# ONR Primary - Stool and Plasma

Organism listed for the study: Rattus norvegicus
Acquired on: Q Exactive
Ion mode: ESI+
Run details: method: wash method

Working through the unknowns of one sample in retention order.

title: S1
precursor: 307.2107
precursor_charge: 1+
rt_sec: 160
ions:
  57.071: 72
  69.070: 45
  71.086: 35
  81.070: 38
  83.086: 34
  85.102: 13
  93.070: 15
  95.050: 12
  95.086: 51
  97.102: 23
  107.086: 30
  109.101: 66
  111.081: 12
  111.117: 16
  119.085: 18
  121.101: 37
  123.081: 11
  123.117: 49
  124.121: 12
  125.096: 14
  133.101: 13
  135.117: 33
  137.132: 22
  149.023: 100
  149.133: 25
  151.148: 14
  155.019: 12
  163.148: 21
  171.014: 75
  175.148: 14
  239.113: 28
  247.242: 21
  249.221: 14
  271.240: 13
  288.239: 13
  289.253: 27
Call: By mass alone: 163.148 C12H19+, 151.148 C11H19+, 149.133 C11H17+, 135.117 C10H15+, 133.101 C10H13+, 123.117 C9H15+, 123.081 C8H11O+, 121.101 C9H13+, 119.085 C9H11+, 111.117 C8H15+, 111.081 C7H11O+, 109.101 C8H13+, 107.086 C8H11+, 97.102 C7H13+, 95.086 C7H11+, 95.050 C6H7O+, 93.070 C7H9+, 85.102 C6H13+, 83.086 C6H11+, 81.070 C6H9+, 69.070 C5H9+.

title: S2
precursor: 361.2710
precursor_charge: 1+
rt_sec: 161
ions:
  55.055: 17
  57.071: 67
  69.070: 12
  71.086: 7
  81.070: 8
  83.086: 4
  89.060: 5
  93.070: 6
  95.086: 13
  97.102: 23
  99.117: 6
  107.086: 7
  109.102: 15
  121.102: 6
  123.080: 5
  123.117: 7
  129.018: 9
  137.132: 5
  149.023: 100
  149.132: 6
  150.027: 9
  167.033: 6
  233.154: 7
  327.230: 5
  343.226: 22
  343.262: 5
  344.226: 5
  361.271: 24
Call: The ion is C21H38NaO3+. This ion alone may not settle the call.
Peak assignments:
  361.271: C21H38NaO3+ precursor
  343.262: C21H36NaO2+ (loss of H2O)
  149.132: C11H17+
  137.132: C10H17+
  123.117: C9H15+
  123.080: C8H11O+
  121.102: C9H13+
  109.102: C8H13+
  107.086: C8H11+
  99.117: C7H15+
  97.102: C7H13+
  95.086: C7H11+
  93.070: C7H9+
  83.086: C6H11+
  81.070: C6H9+
  71.086: C5H11+
  69.070: C5H9+
  57.071: C4H9+
  55.055: C4H7+

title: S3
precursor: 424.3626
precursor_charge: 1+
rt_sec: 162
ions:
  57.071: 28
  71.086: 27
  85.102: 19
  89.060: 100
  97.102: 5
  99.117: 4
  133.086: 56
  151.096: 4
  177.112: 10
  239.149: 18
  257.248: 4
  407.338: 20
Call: [M+NH4]+ of C22H46O6; a weak lead is Laureth-5, CCCCCCCCCCCCOCCOCCOCCOCCOCCO or something close to it.
Possible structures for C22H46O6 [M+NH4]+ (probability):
  0.69 Laureth-5, CCCCCCCCCCCCOCCOCCOCCOCCOCCO
  0.07 CCCCCC(C)CCCCCOCCOCCOCCOCCOCCO
  0.06 CCCCCCCCC(C)CCOCCOCCOCCOCCOCCO
  0.03 CCCCCCC(C)CCCCOCCOCCOCCOCCOCCO
  0.15 something else
Peak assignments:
  407.338: C22H47O6+ (loss of NH3)
  239.149: C10H23O6+ (loss of C12H27N)
  151.096: C6H15O4+
  99.117: C7H15+
  97.102: C7H13+
  85.102: C6H13+
  71.086: C5H11+
  57.071: C4H9+
